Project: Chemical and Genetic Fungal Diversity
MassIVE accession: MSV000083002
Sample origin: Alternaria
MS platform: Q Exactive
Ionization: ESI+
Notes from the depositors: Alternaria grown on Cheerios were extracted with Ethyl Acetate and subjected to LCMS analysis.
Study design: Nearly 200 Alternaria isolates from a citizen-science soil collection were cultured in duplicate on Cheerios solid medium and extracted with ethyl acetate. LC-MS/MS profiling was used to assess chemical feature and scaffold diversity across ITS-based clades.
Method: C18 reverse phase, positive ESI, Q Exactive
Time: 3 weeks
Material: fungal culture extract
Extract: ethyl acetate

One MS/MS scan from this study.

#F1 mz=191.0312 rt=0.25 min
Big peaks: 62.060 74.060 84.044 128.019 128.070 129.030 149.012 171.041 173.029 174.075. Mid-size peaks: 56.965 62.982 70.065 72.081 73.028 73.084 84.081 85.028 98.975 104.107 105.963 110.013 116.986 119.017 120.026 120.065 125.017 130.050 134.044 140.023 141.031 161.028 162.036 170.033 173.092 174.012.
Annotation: Fragments with one fitting formula: 85.028 C4H5O2+, 84.044 C4H6NO+, 74.060 C3H8NO+, 73.028 C3H5O2+, 62.060 C2H8NO+.
